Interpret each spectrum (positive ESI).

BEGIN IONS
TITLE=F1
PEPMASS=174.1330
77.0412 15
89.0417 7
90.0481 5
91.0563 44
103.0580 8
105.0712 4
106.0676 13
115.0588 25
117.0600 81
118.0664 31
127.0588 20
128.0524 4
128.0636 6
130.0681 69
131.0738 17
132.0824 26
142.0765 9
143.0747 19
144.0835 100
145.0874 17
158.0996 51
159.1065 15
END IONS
Losses from the precursor: C3H9N to 115.0588. Retention 434 s.

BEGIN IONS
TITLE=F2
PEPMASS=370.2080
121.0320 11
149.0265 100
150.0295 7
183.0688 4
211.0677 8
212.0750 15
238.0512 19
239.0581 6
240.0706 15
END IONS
Candidate ion formulas, none certain: C19H32NO4S+, score 0.45. Retention 435 s.

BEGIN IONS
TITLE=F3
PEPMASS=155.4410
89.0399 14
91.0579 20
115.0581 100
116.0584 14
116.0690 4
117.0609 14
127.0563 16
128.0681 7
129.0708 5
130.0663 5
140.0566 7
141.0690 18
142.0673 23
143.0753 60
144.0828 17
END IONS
Not annotated. Retention 438 s.

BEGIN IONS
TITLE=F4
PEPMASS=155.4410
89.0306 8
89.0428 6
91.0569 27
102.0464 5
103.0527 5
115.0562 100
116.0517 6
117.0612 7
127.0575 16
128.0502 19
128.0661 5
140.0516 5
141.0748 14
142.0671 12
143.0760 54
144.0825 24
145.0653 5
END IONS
No annotation. Retention 438 s.

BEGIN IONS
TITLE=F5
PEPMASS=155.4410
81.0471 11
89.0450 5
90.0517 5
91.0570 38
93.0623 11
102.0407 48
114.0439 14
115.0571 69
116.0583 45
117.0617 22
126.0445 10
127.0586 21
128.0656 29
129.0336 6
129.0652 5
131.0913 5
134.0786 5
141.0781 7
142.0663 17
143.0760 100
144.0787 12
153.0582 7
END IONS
Unassigned. Retention 442 s.

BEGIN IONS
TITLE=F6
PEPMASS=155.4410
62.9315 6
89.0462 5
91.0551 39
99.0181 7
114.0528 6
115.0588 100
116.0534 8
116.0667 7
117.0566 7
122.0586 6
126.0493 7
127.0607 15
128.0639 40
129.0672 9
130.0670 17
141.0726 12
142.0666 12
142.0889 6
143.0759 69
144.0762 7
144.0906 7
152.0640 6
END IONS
Not annotated. Retention 442 s.

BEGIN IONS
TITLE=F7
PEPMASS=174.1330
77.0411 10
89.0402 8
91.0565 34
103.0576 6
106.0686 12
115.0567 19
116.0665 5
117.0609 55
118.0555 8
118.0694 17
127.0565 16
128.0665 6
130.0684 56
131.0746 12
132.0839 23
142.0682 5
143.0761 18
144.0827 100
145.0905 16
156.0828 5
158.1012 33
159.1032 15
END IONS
Tentative composition C9H20NS+. The call may need more than this one scan. Retention 444 s.

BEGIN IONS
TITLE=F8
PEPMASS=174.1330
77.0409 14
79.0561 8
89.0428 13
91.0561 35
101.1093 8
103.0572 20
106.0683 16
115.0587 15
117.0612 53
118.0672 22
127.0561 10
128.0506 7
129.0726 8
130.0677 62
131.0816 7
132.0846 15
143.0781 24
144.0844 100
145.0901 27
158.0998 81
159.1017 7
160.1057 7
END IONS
Losses from the precursor: C3H6 to 132.0846, C3H9N to 115.0587. Retention 445 s.

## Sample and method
Sample origin: Bacillus velezensis and Burkholderia glumae
Acquired on: Xevo G2 Q-Tof
Study design: Bacillus velezensis was grown alone and in co-culture with the pathogens Burkholderia glumae, Gaeumannomyces graminis and Rhizoctonia solani on LB or PDA. Extracts from monocultures, co-culture zones and interaction zones were compared with medium blanks to study metabolites produced during antagonism.
Preparation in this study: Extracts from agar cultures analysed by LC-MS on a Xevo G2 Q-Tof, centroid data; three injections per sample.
Sample: treatment: co-culture with B. glumae; setting: co-culture zone, pathogen side
Study: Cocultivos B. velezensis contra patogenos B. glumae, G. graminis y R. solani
Keywords: coculture
MassIVE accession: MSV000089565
